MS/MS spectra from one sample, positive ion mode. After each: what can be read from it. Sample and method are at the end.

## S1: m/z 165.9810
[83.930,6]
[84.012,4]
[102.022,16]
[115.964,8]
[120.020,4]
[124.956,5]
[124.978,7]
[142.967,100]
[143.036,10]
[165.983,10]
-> Likely inorganic or metal-containing ion. Estimated probability 0.80. Elutes at 14.1 min.

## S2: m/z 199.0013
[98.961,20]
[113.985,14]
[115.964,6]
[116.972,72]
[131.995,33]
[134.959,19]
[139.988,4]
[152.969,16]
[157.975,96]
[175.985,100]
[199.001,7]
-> Likely inorganic or metal-containing ion. Estimated probability 0.80. Elutes at 14.1 min.

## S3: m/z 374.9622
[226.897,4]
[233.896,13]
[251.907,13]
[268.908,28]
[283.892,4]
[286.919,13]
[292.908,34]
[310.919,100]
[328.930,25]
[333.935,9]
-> Likely inorganic or metal-containing ion. Estimated probability 0.80. Elutes at 14.1 min.

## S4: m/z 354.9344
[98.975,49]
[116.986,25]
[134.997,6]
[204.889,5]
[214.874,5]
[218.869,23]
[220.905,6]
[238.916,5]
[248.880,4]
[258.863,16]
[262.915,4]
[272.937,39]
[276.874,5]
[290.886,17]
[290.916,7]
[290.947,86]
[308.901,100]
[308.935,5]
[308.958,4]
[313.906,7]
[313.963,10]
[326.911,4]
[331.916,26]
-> Likely inorganic or metal-containing ion. Estimated probability 0.80. Elutes at 14.1 min.

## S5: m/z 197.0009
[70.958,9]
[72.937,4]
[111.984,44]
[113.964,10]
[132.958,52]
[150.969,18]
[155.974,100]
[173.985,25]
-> Likely inorganic or metal-containing ion. Estimated probability 0.80. Elutes at 14.1 min.

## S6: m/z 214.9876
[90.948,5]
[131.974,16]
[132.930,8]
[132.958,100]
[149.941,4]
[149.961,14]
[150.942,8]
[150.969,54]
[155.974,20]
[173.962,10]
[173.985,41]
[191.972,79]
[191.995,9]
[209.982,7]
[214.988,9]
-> Likely inorganic or metal-containing ion. Estimated probability 0.80. Elutes at 14.1 min.

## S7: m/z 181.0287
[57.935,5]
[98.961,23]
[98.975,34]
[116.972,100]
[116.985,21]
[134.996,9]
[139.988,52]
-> Likely inorganic or metal-containing ion. Estimated probability 0.80. Elutes at 14.1 min.

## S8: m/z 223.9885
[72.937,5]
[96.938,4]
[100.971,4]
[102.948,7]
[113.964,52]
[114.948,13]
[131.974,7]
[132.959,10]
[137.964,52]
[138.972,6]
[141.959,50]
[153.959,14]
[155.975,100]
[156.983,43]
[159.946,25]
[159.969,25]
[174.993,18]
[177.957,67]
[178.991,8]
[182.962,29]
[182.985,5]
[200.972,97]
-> Likely inorganic or metal-containing ion. Estimated probability 0.80. Elutes at 14.1 min.

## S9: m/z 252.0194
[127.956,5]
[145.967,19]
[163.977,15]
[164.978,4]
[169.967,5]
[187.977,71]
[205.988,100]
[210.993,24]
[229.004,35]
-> Likely inorganic or metal-containing ion. Estimated probability 0.80. Elutes at 14.2 min.

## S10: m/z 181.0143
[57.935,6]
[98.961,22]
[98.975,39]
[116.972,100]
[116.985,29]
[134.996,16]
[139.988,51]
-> Likely inorganic or metal-containing ion. Estimated probability 0.80. Elutes at 14.2 min.

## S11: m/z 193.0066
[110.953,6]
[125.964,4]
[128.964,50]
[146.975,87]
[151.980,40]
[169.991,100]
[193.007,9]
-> Likely inorganic or metal-containing ion. Estimated probability 0.80. Elutes at 14.2 min.

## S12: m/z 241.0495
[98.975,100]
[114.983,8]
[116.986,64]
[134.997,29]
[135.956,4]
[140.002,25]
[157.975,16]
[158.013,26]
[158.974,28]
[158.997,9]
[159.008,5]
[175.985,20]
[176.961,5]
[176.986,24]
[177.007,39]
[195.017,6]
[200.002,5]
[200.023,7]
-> Reads as calcium adduct ion (CaC8H13N2O4+). Estimated probability 0.88. Elutes at 14.2 min.

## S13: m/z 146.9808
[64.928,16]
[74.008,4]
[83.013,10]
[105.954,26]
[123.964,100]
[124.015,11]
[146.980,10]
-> Likely inorganic or metal-containing ion. This scan alone may not settle the call. Estimated probability 0.78. Elutes at 14.2 min.

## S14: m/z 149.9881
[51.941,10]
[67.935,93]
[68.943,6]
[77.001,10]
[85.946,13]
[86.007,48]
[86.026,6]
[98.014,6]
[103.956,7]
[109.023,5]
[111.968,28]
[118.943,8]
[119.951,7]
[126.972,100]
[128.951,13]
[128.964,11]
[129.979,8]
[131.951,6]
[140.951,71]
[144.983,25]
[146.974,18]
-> Likely inorganic or metal-containing ion. Estimated probability 0.80. Elutes at 14.2 min.

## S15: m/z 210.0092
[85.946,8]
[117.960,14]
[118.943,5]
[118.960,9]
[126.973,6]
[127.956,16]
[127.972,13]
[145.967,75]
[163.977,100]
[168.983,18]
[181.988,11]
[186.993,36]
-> Likely inorganic or metal-containing ion. Estimated probability 0.80. Elutes at 14.2 min.

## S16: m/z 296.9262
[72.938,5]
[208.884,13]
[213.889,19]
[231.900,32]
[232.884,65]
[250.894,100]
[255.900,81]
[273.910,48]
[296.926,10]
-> Likely inorganic or metal-containing ion. Estimated probability 0.80. Elutes at 14.2 min.

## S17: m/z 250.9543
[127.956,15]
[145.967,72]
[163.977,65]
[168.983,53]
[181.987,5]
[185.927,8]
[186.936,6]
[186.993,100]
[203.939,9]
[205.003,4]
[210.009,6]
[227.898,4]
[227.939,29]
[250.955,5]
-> Likely inorganic or metal-containing ion. Estimated probability 0.80. Elutes at 14.2 min.

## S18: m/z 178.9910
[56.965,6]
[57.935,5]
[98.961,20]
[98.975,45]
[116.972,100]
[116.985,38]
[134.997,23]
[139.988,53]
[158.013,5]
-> Likely inorganic or metal-containing ion. Estimated probability 0.80. Elutes at 14.2 min.

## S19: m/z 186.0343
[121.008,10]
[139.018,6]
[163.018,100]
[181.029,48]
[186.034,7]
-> Likely metal adduct ion. Estimated probability 0.63. Elutes at 14.3 min.

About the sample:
Organism or sample type: Alistipes finegoldii
MS platform: Q Exactive
Sample metadata: material: bacterial culture; extract: methanol-water 1:1; setting: anaerobic; medium: PBS 1x enriched with chemical compounds; method: reverse phase C18, positive mode, Q Exactive; time: 120 h
Project: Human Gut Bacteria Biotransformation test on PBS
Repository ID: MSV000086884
